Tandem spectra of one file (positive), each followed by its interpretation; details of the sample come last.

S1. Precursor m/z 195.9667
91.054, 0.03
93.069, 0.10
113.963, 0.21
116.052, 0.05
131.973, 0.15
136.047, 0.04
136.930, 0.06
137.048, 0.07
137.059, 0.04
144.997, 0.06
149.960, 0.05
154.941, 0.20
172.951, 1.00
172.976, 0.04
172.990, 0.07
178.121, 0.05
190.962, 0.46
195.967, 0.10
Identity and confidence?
Likely inorganic or metal-containing ion. A better scan would help confirm this. (p = 0.78). Retention time: 0.9 min.

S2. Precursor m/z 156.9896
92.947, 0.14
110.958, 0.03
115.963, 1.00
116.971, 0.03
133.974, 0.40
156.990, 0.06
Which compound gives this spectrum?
Likely inorganic or metal-containing ion. (p = 0.80). Retention time: 0.5 min.

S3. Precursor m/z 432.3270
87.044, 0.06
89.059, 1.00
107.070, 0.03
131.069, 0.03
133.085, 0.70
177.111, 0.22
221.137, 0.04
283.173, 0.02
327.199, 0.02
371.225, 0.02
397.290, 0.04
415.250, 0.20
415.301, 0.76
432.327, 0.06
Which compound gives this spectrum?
Best ion formula, uncertain: C26H43N2O3+. The selected precursor is its M+1 isotope peak. (p = 0.60). Retention time: 3.7 min.

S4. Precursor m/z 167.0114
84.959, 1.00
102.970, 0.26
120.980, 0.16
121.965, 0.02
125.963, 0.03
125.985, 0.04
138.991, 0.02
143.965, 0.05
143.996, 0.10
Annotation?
Likely inorganic or metal-containing ion. (p = 0.80). Retention time: 0.5 min.

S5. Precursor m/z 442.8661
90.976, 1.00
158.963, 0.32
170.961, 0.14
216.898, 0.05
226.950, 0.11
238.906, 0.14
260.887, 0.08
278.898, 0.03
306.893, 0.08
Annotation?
Likely inorganic or metal-containing ion. (p = 0.80). Retention time: 0.6 min.

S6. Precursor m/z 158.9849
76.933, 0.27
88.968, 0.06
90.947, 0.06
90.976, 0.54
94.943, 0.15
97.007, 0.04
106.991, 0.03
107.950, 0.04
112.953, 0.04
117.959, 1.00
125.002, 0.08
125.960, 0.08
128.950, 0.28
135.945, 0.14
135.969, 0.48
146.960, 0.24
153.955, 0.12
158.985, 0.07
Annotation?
Likely inorganic or metal-containing ion. (p = 0.80). Retention time: 0.6 min.

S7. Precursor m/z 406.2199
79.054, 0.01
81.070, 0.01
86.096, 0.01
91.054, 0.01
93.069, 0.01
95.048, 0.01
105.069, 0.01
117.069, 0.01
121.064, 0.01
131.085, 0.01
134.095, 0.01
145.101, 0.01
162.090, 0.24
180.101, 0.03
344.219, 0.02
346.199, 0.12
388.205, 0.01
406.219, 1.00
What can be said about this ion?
C22H32NO6+; most likely C22H31NO6 as [M+H]+. No structure assigned. (p = 0.71). Retention time: 3.6 min.
Annotated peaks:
  79.054: C6H7+
  91.054: C7H7+
  93.069: C7H9+
  131.085: C10H11+
  162.090: C10H12NO+
  180.101: C10H14NO2+
  344.219: C21H30NO3+ (CH2O3 lost)
  346.199: C20H28NO4+ (C2H4O2 lost)
  406.219: precursor

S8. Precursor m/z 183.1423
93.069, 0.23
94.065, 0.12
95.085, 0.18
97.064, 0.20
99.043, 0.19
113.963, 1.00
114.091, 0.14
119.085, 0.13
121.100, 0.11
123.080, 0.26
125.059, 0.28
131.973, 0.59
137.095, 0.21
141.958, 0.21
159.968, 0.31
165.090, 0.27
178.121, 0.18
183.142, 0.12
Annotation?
Not annotated. Retention time: 3.0 min.

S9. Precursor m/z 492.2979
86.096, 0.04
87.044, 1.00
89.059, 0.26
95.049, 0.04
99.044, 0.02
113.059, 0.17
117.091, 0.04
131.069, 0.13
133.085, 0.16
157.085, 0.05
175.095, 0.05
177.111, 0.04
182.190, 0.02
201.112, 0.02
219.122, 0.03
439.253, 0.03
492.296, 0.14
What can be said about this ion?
Tentatively OCCOCCOCCOCCOCCOOCCOCCOCCOCCOCCO or a related isomer (C20H42O12, [M+NH4]+). Likely class: Organooxygen compounds. (p = 0.52). Retention time: 3.6 min.
Annotated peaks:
  87.044: C4H7O2+
  89.059: C4H9O2+
  113.059: C6H9O2+
  131.069: C6H11O3+
  133.085: C6H13O3+
  157.085: C8H13O3+
  175.095: C8H15O4+
  177.111: C8H17O4+
  492.296: precursor
Structure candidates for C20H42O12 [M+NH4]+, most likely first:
  OCCOCCOCCOCCOCCOOCCOCCOCCOCCOCCO (20%)
  none of these (80%)

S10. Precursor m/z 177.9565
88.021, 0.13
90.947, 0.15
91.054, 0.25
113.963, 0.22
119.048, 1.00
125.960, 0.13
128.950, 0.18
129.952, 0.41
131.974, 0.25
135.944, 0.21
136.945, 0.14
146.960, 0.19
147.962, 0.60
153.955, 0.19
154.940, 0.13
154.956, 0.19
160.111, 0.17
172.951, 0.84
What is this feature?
Likely inorganic or metal-containing ion. (p = 0.80). Retention time: 1.4 min.

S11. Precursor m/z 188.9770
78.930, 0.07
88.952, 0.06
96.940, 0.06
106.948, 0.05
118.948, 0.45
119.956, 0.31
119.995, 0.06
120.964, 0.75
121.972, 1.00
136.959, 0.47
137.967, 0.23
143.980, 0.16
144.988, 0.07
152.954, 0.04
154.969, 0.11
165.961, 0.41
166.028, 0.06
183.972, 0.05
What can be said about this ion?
Likely inorganic or metal-containing ion. (p = 0.80). Retention time: 0.6 min.

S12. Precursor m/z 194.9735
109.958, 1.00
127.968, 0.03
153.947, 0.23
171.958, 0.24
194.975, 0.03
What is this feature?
Likely inorganic or metal-containing ion. (p = 0.80). Retention time: 0.5 min.

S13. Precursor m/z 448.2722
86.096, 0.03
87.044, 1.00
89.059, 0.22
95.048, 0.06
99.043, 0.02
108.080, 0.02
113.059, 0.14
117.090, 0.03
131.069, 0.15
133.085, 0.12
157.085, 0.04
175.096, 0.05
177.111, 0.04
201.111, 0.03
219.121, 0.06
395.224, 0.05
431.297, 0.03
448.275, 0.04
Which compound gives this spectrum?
Best ion formula, uncertain: C18H42NO11+. (p = 0.66). Retention time: 3.4 min.
Annotated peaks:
  87.044: C4H7O2+
  89.059: C4H9O2+
  95.048: C6H7O+
  113.059: C6H9O2+
  131.069: C6H11O3+
  133.085: C6H13O3+
  157.085: C8H13O3+
  175.096: C8H15O4+
  219.121: C10H19O5+
  395.224: C18H35O9+ (2 H2O + NH3 lost)
  448.275: precursor

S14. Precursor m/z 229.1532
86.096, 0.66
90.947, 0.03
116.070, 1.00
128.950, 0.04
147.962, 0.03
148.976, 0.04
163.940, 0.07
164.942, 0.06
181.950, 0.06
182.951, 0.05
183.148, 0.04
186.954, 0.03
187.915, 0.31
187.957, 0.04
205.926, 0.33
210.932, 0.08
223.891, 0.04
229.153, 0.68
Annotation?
Best ion formula, uncertain: C11H21N2O3+. The call may need more than this one scan. (p = 0.77). Retention time: 1.2 min.
Annotated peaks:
  86.096: C5H12N+
  116.070: C5H10NO2+
  229.153: precursor
Structure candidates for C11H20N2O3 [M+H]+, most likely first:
  Leucylproline, CC(C)CC(N)C(=O)N1CCCC1C(=O)O (25%)
  H-Ile-Pro-OH, CCC(C)C(N)C(=O)N1CCCC1C(=O)O (11%)
  none of these (64%)

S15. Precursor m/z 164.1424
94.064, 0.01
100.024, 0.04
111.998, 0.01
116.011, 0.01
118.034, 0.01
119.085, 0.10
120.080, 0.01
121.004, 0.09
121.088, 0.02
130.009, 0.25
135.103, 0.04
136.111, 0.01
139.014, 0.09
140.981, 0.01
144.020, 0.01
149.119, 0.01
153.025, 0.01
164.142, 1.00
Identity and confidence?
Best ion formula, uncertain: C11H18N+. Retention time: 3.3 min.

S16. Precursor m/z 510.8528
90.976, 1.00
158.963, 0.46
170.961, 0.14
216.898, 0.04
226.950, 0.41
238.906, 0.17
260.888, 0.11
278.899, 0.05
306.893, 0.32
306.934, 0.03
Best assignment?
Likely inorganic or metal-containing ion. (p = 0.80). Retention time: 0.6 min.

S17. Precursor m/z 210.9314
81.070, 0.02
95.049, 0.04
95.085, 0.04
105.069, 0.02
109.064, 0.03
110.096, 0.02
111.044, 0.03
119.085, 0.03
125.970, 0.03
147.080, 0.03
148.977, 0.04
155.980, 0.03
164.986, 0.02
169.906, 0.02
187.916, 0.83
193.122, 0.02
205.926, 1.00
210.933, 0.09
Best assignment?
Likely inorganic or metal-containing ion. (p = 0.80). Retention time: 1.4 min.

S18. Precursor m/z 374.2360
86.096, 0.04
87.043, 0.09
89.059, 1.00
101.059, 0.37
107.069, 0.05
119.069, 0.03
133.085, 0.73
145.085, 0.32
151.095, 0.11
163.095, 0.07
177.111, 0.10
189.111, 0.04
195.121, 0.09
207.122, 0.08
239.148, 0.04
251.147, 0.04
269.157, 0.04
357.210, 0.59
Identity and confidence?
Tentatively 1,3-bis[2-[2-(2-hydroxyethoxy)ethoxy]ethoxy]propan-2-ol, OCCOCCOCCOCC(O)COCCOCCOCCO or a related isomer (C15H32O9, [M+NH4]+). Likely class: Glycerolipids. (p = 0.50). Retention time: 2.8 min.
Annotated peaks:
  87.043: C4H7O2+
  89.059: C4H9O2+
  101.059: C5H9O2+
  107.069: C4H11O3+
  133.085: C6H13O3+
  145.085: C7H13O3+
  151.095: C6H15O4+
  163.095: C7H15O4+
  177.111: C8H17O4+
  189.111: C9H17O4+
  195.121: C8H19O5+
  357.210: C15H33O9+ (NH3 lost)
Structure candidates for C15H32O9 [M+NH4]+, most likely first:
  1,3-bis[2-[2-(2-hydroxyethoxy)ethoxy]ethoxy]propan-2-ol, OCCOCCOCCOCC(O)COCCOCCOCCO (32%)
  OCCOCCOCC(COCCOCCO)OCCOCCO (7%)
  OCCOCCOCCOCCOCCOCCOCC(O)CO (4%)
  none of these (57%)

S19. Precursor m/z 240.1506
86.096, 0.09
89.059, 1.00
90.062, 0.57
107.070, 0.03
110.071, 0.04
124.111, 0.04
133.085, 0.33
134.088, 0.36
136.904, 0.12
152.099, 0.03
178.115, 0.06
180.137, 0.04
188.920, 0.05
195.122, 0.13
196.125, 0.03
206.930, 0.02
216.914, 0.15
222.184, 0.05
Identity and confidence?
[M+H]+ of C10H22O6, probably pentaethylene glycol, OCCOCCOCCOCCOCCO. Likely class: Organooxygen compounds. The selected precursor is its M+1 isotope peak. (p = 0.83). Retention time: 2.0 min.

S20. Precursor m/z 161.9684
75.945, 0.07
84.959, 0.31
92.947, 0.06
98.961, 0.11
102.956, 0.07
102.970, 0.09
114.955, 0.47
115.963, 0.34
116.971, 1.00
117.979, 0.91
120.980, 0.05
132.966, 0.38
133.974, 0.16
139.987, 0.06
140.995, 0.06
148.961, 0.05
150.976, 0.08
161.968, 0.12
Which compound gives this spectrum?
Likely inorganic or metal-containing ion. (p = 0.80). Retention time: 0.5 min.

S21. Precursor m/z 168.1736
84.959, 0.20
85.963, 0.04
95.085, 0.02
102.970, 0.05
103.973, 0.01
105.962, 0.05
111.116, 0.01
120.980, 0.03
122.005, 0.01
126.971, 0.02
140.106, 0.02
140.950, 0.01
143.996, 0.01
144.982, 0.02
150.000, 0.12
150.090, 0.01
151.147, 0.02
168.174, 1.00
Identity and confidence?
Best ion formula, uncertain: C11H22N+. The call may need more than this one scan. Retention time: 2.5 min.

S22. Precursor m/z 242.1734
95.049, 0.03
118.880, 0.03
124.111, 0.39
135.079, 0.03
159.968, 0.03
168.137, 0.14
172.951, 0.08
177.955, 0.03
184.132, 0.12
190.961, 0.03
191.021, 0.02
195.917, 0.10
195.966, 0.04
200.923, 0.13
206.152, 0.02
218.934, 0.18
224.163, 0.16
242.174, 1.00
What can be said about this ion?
Mass differences fit H2O to 224.163. Low-mass fragments fit 168.137 C10H18NO+, 124.111 C8H14N+, 95.049 C6H7O+. Retention time: 1.1 min.

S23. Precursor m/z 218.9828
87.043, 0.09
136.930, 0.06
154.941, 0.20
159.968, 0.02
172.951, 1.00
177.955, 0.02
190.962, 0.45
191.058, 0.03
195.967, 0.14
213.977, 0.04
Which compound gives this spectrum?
Likely inorganic or metal-containing ion. (p = 0.80). Retention time: 2.0 min.

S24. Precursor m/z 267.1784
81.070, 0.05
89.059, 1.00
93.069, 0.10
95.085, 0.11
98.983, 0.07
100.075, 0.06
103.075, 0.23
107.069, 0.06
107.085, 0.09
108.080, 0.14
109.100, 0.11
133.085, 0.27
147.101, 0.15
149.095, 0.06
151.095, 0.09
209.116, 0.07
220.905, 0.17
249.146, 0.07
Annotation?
C12H27O6+; most likely C12H26O6 as [M+H]+. No structure assigned. (p = 0.87). Retention time: 3.4 min.
Annotated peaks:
  81.070: C6H9+
  89.059: C4H9O2+
  93.069: C7H9+
  95.085: C7H11+
  103.075: C5H11O2+
  107.069: C4H11O3+
  107.085: C8H11+
  109.100: C8H13+
  133.085: C6H13O3+
  147.101: C7H15O3+
  149.095: C10H13O+
  151.095: C6H15O4+

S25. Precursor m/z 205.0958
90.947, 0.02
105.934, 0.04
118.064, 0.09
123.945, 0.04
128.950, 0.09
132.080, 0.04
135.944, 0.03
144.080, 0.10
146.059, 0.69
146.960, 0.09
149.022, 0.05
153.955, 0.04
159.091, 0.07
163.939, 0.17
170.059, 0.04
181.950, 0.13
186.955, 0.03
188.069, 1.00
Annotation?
[M+H]+ of C11H12N2O2, probably Tryptophan, NC(Cc1c[nH]c2ccccc12)C(=O)O. Likely class: Indoles and derivatives. (p = 0.84). Retention time: 2.0 min.
Annotated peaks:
  118.064: C8H8N+ (*c1c[nH]c2ccccc12)
  144.080: C10H10N+ (CH3NO2 lost)
  146.059: C9H8NO+ (C2H5NO lost)
  159.091: C10H11N2+ tryptophan immonium
  188.069: C11H10NO2+ (NH3 lost)
Structure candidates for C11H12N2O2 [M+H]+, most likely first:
  Tryptophan, NC(Cc1c[nH]c2ccccc12)C(=O)O (84%)
  none of these (16%)

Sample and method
Source given for the study: environmental samples
Instrument: Q Exactive
Sample: time: time point A; material: sea spray aerosol; setting: BEAST 2018 mesocosm experiment; bloom: 2
Project: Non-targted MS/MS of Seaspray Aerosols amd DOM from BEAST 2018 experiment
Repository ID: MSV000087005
